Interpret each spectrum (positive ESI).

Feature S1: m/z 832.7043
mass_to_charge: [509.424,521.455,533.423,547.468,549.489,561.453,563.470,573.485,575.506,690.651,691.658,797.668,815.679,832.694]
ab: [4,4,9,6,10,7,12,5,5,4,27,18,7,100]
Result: Ion formula probably C51H94NO7+. (p = 0.59). Elutes at 8.8 min.
Fragment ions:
  m/z 832.694 C51H94NO7+ precursor
  m/z 815.679 C51H91O7+ loss of NH3
  m/z 797.668 C51H89O6+ loss of H2O + NH3
  m/z 691.658 C45H87O4+
  m/z 575.506 C37H67O4+
  m/z 563.470 C35H63O5+
  m/z 561.453 C35H61O5+
  m/z 549.489 C35H65O4+
  m/z 533.423 C33H57O5+
  m/z 521.455 C33H61O4+

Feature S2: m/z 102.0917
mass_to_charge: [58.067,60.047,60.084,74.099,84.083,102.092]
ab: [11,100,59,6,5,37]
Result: Ion formula probably C5H12NO+. Elutes at 8.8 min.

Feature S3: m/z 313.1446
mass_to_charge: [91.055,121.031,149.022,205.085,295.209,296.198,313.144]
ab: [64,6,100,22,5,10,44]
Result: Composition C19H21O4+; not identified further. A better scan would help confirm this. Elutes at 8.8 min.

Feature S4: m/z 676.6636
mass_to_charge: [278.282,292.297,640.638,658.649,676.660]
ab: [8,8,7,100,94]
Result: A weak lead: Cer 44:2;O2, C44H85NO3, [M+H]+. (p = 0.99). Elutes at 8.8 min.
Fragment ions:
  m/z 676.660 C44H86NO3+ precursor
  m/z 658.649 C44H84NO2+ loss of H2O
  m/z 640.638 C44H82NO+ loss of 2 H2O

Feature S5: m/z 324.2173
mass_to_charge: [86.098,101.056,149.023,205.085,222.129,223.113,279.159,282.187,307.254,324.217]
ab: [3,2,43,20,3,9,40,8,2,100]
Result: Composition C18H30NO4+; not identified further. A better scan would help confirm this. (p = 0.96). Elutes at 8.8 min.
Fragment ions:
  m/z 324.217 C18H30NO4+ precursor
  m/z 279.159 C16H23O4+ loss of C2H7N
  m/z 149.023 C8H5O3+

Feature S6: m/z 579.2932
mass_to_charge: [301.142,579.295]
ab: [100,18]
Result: Ion formula probably C32H44NaO8+. A better scan would help confirm this. (p = 0.80). Elutes at 8.8 min.
Fragment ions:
  m/z 579.295 C32H44NaO8+ precursor
  m/z 301.142 C16H22NaO4+

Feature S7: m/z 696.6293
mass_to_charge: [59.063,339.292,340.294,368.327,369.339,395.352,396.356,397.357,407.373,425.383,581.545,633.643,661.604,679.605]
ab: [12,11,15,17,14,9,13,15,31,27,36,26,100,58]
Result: Composition C46H82NO3+; not identified further. A better scan would help confirm this. Elutes at 8.8 min.

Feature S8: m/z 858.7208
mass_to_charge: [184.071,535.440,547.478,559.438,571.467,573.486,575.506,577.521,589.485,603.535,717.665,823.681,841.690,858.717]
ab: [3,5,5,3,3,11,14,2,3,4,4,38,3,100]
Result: Ion formula probably C53H96NO7+. (p = 0.67). Elutes at 8.8 min.
Fragment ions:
  m/z 858.717 C53H96NO7+ precursor
  m/z 841.690 C53H93O7+ loss of NH3
  m/z 823.681 C53H91O6+ loss of H2O + NH3
  m/z 717.665 C46H87NO4+•
  m/z 603.535 C39H71O4+
  m/z 589.485 C37H65O5+
  m/z 577.521 C37H69O4+
  m/z 575.506 C37H67O4+
  m/z 573.486 C37H65O4+
  m/z 559.438 C35H59O5+

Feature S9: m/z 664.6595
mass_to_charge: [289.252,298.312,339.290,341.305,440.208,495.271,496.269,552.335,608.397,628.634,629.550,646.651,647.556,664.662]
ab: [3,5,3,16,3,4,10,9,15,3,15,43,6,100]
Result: A weak lead: Cer 43:1;O2, C43H85NO3, [M+H]+. (p = 0.52). Elutes at 8.9 min.
Fragment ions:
  m/z 664.662 C43H86NO3+ precursor
  m/z 646.651 C43H84NO2+ loss of H2O
  m/z 341.305 C21H41O3+
  m/z 339.290 C21H39O3+
  m/z 298.312 C19H40NO+
  m/z 289.252 C20H33O+

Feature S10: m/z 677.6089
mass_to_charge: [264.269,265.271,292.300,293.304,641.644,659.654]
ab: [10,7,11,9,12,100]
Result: Ion formula probably C43H81O5+. Much of the strong signal is not assigned to this ion. Elutes at 8.9 min.

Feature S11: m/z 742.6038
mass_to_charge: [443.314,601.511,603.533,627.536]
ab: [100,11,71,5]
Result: Ion C46H80NO6+, likely [M+NH4]+ of C46H76O6; structure open. (p = 0.77). Elutes at 9.0 min.
Fragment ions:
  m/z 627.536 C41H71O4+
  m/z 603.533 C39H71O4+
  m/z 443.314 C28H43O4+
Ranked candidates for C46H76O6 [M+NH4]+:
  1,3-bis[[(Z)-octadec-9-enoyl]oxy]propan-2-yl benzoate, CCCCCCCCC=CCCCCCCCC(=O)OCC(COC(=O)CCCCCCCC=CCCCCCCCC)OC(=O)c1ccccc1: 14%
  CCCCCCCCC=CCCCCCCCC(=O)OCC(COC(=O)c1ccccc1)OC(=O)CCCCCCCC=CCCCCCCCC (in silico): 13%
  CCCCCCCCC=CCCCCCCCC(=O)OCC(COc1ccc(C=O)cc1)OC(=O)CCCCCCCC=CCCCCCCCC: 5%
  not listed: 68%

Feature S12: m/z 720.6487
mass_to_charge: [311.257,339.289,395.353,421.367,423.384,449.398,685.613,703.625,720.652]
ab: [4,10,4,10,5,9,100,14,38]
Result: Ion formula probably C45H86NO5+. Elutes at 9.0 min.
Fragment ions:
  m/z 720.652 C45H86NO5+ precursor
  m/z 703.625 C45H83O5+ loss of NH3
  m/z 685.613 C45H81O4+ loss of H2O + NH3
  m/z 449.398 C29H53O3+
  m/z 423.384 C27H51O3+
  m/z 421.367 C27H49O3+
  m/z 395.353 C25H47O3+
  m/z 339.289 C21H39O3+
  m/z 311.257 C19H35O3+

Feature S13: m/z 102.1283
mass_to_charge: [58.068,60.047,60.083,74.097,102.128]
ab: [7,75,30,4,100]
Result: Ion formula probably C6H16N+. Elutes at 9.1 min.

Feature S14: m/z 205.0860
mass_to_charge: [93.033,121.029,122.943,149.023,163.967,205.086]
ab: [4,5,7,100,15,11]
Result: [M+H-H2O]+ of C12H14O4; probably Monobutyl phthalate, CCCCOC(=O)c1ccccc1C(=O)O or a near isomer. Class: Benzene and substituted derivatives. (p = 0.83). Elutes at 9.1 min.
Fragment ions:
  m/z 205.086 C12H13O3+ precursor
  m/z 149.023 C8H5O3+ loss of C4H8
  m/z 121.029 C7H5O2+ loss of C5H8O
  m/z 93.033 C6H5O+
Ranked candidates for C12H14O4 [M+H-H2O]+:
  Monobutyl phthalate, CCCCOC(=O)c1ccccc1C(=O)O: 39%
  not listed: 61%

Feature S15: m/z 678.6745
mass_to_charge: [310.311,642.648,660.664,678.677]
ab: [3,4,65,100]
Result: A weak lead: Cer 44:1;O2, C44H87NO3, [M+H]+. (p = 0.51). Elutes at 9.1 min.
Fragment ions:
  m/z 678.677 C44H88NO3+ precursor
  m/z 660.664 C44H86NO2+ loss of H2O
  m/z 310.311 C20H40NO+

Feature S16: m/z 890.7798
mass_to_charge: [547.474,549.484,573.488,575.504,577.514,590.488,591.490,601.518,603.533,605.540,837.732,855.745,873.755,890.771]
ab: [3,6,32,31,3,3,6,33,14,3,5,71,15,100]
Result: Losses from the precursor: NH3 to 873.755, H2O + NH3 to 855.745. No formula scored well. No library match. Elutes at 9.1 min.

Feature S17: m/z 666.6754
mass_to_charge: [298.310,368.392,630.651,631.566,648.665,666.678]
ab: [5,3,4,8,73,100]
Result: Losses from the precursor: H2O to 648.665. Tentative formulas, best first: C43H88NO3+, score 0.93. If right, neutral C43H87NO3, [M+H]+. If C43H88NO3+: main product ions: 648.665 C43H86NO2+, 298.310 C19H40NO+. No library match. Elutes at 9.2 min.

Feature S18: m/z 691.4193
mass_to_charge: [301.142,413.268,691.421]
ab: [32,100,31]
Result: Ion C40H60NaO8+, likely [M+Na]+ of C40H60O8; structure open. (p = 0.75). Elutes at 9.2 min.

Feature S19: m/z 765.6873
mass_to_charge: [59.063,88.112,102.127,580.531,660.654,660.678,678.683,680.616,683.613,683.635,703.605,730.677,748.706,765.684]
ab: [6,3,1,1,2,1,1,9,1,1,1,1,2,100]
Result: Ion formula probably C50H89N2O3+. This ion alone may not settle the call. (p = 0.88). Elutes at 9.2 min.
Fragment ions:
  m/z 765.684 C50H89N2O3+ precursor
  m/z 683.635 C46H83O3+ loss of C4H6N2
  m/z 683.613 C49H79O+ loss of CH10N2O2
  m/z 680.616 C49H78N+ loss of CH11NO3
  m/z 580.531 C39H68N2O+•
  m/z 102.127 C6H16N+
  m/z 88.112 C5H14N+

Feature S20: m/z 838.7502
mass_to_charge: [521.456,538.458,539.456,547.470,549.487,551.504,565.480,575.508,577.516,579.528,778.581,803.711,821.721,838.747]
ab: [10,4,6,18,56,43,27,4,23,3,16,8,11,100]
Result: Ion C51H100NO7+, likely [M+NH4]+ of C51H96O7; structure open. Class: Glycerolipids. (p = 0.90). Elutes at 9.2 min.
Fragment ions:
  m/z 838.747 C51H100NO7+ precursor
  m/z 821.721 C51H97O7+ loss of NH3
  m/z 803.711 C51H95O6+ loss of H2O + NH3
  m/z 565.480 C35H65O5+
  m/z 551.504 C35H67O4+
  m/z 549.487 C35H65O4+
  m/z 521.456 C33H61O4+

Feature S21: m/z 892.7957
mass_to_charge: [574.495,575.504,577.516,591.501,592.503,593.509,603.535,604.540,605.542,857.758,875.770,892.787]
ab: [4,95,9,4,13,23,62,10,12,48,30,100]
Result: Losses from the precursor: NH3 to 875.770, H2O + NH3 to 857.758. No formula scored well. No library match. Elutes at 9.3 min.

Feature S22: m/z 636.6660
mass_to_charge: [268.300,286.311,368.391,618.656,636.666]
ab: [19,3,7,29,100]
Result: Tentatively N-[(2S,3R)-3-hydroxyoctadecan-2-yl]tetracosanamide, CCCCCCCCCCCCCCCCCCCCCCCC(=O)NC(C)C(O)CCCCCCCCCCCCCCC or a related isomer (C42H85NO2, [M+H]+). (p = 0.53). Elutes at 9.3 min.
Fragment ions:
  m/z 636.666 C42H86NO2+ precursor
  m/z 618.656 C42H84NO+ loss of H2O
  m/z 286.311 C18H40NO+
  m/z 268.300 C18H38N+
Ranked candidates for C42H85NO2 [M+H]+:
  N-[(2S,3R)-3-hydroxyoctadecan-2-yl]tetracosanamide, CCCCCCCCCCCCCCCCCCCCCCCC(=O)NC(C)C(O)CCCCCCCCCCCCCCC: 53%
  N-(1-hydroxyoctadecan-2-yl)tetracosanamide, CCCCCCCCCCCCCCCCCCCCCCCC(=O)NC(CO)CCCCCCCCCCCCCCCC: 5%
  not listed: 42%

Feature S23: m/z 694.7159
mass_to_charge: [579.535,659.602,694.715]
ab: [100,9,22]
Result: Reads as inorganic or metal-containing ion. (p = 0.80). Elutes at 9.3 min.

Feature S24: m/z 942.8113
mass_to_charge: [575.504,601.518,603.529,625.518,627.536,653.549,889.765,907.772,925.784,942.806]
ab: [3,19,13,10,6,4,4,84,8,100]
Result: Losses from the precursor: NH3 to 925.784, H2O + NH3 to 907.772. No formula scored well. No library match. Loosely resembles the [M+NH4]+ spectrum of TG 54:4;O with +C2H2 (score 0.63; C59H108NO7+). Elutes at 9.4 min.

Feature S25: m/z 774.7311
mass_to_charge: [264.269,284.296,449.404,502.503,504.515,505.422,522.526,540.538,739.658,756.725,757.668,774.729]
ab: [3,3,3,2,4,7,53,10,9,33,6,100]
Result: Ion C50H96NO4+, likely [M+H]+ of C50H95NO4; structure open. A better scan would help confirm this. (p = 0.73). Elutes at 9.4 min.
Fragment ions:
  m/z 774.729 C50H96NO4+ precursor
  m/z 756.725 C50H94NO3+ loss of H2O
  m/z 540.538 C34H70NO3+
  m/z 522.526 C34H68NO2+
  m/z 504.515 C34H66NO+
  m/z 284.296 C18H38NO+
  m/z 264.269 C18H34N+

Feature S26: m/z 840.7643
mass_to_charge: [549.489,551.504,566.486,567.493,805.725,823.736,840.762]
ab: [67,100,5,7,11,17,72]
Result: Losses from the precursor: NH3 to 823.736, H2O + NH3 to 805.725. No formula scored well. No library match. Elutes at 9.4 min.

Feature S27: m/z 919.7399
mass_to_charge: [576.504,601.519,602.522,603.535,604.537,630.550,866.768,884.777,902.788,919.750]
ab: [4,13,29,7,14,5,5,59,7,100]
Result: Ion formula probably C57H100NaO7+. This ion alone may not settle the call. Elutes at 9.4 min.

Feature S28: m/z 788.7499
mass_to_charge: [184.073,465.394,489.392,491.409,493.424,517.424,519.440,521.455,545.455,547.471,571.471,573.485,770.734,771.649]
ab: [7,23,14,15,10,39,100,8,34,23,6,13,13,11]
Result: Ion formula probably C51H98NO4+. (p = 0.50). Elutes at 9.5 min.
Fragment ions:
  m/z 547.471 C35H63O4+
  m/z 521.455 C33H61O4+
  m/z 519.440 C33H59O4+
  m/z 493.424 C31H57O4+
  m/z 491.409 C31H55O4+
  m/z 465.394 C29H53O4+

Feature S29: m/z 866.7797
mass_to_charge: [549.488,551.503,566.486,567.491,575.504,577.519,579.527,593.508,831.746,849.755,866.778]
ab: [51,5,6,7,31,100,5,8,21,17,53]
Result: Ion C53H104NO7+, likely [M+NH4]+ of C53H100O7; structure open. Class: Glycerolipids. (p = 0.98). Elutes at 9.5 min.
Fragment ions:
  m/z 866.778 C53H104NO7+ precursor
  m/z 849.755 C53H101O7+ loss of NH3
  m/z 831.746 C53H99O6+ loss of H2O + NH3
  m/z 577.519 C37H69O4+
  m/z 551.503 C35H67O4+
  m/z 549.488 C35H65O4+

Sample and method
Sample origin: Homo sapiens
Sample metadata: material: HuH-7_Lok liver cell line cells; dose: 200 µM oleate for 24 h; strain: HuH-7_Lok; genotype: GCKR knockdown (shRNA); treatment: BSA-oleate; medium: delipidated serum DMEM
Data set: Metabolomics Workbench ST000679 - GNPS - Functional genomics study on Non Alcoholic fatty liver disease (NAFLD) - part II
